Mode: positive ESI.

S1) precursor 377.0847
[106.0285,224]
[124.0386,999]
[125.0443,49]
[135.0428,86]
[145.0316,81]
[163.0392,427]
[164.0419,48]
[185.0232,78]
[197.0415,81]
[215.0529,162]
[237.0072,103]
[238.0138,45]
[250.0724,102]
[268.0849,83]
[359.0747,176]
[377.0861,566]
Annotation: Ion formula C16H18NaO9+; adduct and structure open. This scan alone may not settle the call. Some main peaks are unassigned, so the spectrum may be mixed. RT 3.0 min.

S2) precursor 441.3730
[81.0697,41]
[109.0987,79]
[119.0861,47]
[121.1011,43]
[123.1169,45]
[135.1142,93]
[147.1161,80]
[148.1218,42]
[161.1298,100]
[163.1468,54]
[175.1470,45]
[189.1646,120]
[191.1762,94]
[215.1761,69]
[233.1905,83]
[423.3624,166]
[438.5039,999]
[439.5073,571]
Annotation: Neutral losses: H2O to 423.3624. Low-mass fragments fit 147.1161 C11H15+. RT 9.8 min.

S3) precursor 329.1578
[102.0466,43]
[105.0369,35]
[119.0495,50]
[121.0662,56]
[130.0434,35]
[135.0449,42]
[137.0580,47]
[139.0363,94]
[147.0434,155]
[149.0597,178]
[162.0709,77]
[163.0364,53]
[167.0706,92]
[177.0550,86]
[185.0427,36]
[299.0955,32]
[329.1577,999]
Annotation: Tentative formulas, best first: C14H26NaO7+ (score 0.24, explains 69%). RT 3.4 min.

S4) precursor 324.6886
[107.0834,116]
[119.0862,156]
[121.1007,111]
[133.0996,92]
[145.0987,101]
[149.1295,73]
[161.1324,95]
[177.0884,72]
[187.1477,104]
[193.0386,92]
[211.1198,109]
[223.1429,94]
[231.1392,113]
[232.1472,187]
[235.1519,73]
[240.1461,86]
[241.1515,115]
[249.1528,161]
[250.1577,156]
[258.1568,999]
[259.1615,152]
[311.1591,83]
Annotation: Low-mass fragments fit 121.1007 C9H13+, 119.0862 C9H11+. RT 6.8 min.

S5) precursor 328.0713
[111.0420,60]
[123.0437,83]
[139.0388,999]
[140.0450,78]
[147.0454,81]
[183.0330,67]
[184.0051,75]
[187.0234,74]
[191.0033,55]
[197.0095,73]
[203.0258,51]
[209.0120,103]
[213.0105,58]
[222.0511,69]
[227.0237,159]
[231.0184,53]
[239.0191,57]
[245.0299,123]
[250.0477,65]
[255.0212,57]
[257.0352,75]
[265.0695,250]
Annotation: No confident match or formula. RT 3.1 min.

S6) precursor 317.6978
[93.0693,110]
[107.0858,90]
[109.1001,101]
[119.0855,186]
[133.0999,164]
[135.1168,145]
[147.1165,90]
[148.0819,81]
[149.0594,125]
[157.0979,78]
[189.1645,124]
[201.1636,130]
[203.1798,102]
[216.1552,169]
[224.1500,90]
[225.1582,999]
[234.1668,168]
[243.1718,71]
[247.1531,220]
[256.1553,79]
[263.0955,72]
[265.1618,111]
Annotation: Low-mass fragments fit 107.0858 C8H11+, 93.0693 C7H9+. RT 7.2 min.

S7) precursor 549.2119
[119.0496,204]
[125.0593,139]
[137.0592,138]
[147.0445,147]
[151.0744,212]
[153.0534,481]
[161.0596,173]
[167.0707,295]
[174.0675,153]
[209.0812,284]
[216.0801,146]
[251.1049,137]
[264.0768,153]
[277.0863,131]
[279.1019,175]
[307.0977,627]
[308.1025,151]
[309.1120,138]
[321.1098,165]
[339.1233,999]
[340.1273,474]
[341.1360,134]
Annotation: Tentative composition C31H33O9+. Estimated probability 0.74. RT 4.6 min.
Annotated peaks: 341.1360 = C20H21O5+; 339.1233 = C20H19O5+; 309.1120 = C19H17O4+; 307.0977 = C19H15O4+; 279.1019 = C18H15O3+; 277.0863 = C18H13O3+; 264.0768 = C17H12O3+•; 251.1049 = C17H15O2+; 209.0812 = C11H13O4+; 174.0675 = C11H10O2+•; 167.0707 = C9H11O3+; 161.0596 = C10H9O2+; 151.0744 = C9H11O2+; 147.0445 = C9H7O2+; 137.0592 = C8H9O2+; 125.0593 = C7H9O2+; 119.0496 = C8H7O+

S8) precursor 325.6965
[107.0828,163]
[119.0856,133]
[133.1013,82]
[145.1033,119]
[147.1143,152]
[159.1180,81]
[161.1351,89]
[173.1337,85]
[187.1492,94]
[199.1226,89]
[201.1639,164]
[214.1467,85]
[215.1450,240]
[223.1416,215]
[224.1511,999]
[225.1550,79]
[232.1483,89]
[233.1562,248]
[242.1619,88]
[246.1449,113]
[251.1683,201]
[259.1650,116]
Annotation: Low-mass fragments fit 119.0856 C9H11+. RT 6.3 min.

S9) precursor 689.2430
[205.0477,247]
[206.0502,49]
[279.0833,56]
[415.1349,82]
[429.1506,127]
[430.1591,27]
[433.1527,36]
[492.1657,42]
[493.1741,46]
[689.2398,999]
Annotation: Likely formula C32H42O15 ([M+Na]+, ion C32H42NaO15+). Estimated probability 0.79. RT 3.7 min.
Annotated peaks: 689.2398 = C32H42NaO15+ precursor; 433.1527 = C15H29O14+; 430.1591 = C21H27NaO8+•; 429.1506 = C21H26NaO8+; 415.1349 = C20H24NaO8+; 279.0833 = C12H16NaO6+; 205.0477 = C9H10NaO4+
Possible structures for C32H42O15 [M+Na]+ (probability): COc1cc(C(O)C(CO)Oc2c(OC)cc(C(O)C(CO)Oc3c(OC)cc(C(O)C(O)CO)cc3OC)cc2OC)ccc1O (in silico), p=0.13; none of these, p=0.87

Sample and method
Source given for the study: food metagenome
MS platform: maXis
Material: food and beverage
Extract: ethanol
Method: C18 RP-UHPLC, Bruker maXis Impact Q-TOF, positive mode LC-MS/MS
Dataset: Global Foodomics dataset 3500
